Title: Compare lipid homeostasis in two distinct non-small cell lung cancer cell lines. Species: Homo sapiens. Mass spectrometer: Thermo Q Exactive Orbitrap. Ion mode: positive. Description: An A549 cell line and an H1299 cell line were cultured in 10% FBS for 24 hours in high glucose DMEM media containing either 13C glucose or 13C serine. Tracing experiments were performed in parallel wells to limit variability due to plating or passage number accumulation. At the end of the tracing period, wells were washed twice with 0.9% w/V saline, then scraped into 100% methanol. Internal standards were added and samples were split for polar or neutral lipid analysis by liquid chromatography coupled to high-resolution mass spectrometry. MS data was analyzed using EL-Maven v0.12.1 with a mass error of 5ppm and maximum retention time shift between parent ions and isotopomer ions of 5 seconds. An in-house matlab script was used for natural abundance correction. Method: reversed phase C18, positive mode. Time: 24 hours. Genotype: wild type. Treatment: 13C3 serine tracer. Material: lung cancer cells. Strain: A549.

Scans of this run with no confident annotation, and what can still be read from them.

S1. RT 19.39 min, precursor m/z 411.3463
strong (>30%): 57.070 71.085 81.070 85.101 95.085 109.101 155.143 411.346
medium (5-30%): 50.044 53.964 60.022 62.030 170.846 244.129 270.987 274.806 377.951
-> Tentative composition C25H47O4+.

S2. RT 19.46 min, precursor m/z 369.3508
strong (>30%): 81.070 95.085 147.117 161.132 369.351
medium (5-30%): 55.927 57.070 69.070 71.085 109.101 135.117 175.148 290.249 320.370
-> Tentatively 5-beta-cholestan-3-beta,6-beta-diol, CC(C)CCCC(C)C1CCC2C3CC(O)C4CC(O)CCC4(C)C3CCC12C or a related isomer (C27H48O2, [M+H-2H2O]+). Likely class: Steroids and steroid derivatives. (p = 0.67)

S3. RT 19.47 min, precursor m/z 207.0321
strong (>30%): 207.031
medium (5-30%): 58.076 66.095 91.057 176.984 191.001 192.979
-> Reads as metal adduct ion. (p = 0.51)

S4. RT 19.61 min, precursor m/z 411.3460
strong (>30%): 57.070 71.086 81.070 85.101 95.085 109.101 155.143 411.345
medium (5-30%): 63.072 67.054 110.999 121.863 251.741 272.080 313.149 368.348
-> Tentative composition C25H47O4+.

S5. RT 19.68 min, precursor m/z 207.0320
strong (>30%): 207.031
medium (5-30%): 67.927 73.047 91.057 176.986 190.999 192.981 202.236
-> Reads as metal adduct ion. (p = 0.51)

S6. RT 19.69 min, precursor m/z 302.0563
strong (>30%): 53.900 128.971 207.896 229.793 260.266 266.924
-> Reads as inorganic or metal-containing ion. (p = 0.65)

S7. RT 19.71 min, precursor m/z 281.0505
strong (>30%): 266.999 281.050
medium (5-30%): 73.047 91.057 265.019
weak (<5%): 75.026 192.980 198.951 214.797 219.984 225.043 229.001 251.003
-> Reads as siloxane background ion. (p = 0.95)

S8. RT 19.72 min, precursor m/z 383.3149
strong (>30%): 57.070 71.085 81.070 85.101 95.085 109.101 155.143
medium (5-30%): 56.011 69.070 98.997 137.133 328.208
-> Tentative composition C23H43O4+.

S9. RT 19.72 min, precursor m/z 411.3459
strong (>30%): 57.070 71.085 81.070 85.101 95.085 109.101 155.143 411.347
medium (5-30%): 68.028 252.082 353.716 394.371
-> Tentative composition C25H47O4+.

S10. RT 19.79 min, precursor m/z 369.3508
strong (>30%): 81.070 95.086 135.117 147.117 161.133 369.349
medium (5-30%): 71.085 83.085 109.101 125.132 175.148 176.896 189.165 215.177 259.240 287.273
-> Assigned ions: 161.133 C12H17+, 147.117 C11H15+, 95.086 C7H11+. Tentatively 5-beta-cholestan-3-beta,6-beta-diol, CC(C)CCCC(C)C1CCC2C3CC(O)C4CC(O)CCC4(C)C3CCC12C or a related isomer (C27H48O2, [M+H-2H2O]+). Likely class: Steroids and steroid derivatives. (p = 0.66)

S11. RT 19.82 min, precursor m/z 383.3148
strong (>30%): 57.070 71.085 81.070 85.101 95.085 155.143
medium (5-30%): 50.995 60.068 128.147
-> Tentative composition C23H43O4+.

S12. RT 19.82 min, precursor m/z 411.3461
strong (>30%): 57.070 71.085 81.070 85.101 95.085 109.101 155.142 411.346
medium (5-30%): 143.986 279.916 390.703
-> Tentative composition C25H47O4+.

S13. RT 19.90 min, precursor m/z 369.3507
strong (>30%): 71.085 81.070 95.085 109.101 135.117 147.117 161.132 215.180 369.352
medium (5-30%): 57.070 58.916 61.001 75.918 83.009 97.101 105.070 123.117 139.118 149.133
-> Tentatively 5-beta-cholestan-3-beta,6-beta-diol, CC(C)CCCC(C)C1CCC2C3CC(O)C4CC(O)CCC4(C)C3CCC12C or a related isomer (C27H48O2, [M+H-2H2O]+). (p = 0.67)

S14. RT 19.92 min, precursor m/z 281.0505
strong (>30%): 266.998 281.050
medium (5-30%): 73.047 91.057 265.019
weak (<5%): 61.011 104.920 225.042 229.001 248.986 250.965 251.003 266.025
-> Reads as siloxane background ion. (p = 0.95)

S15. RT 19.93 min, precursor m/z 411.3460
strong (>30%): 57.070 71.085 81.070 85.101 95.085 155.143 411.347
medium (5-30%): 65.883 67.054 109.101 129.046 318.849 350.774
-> Tentative composition C25H47O4+.
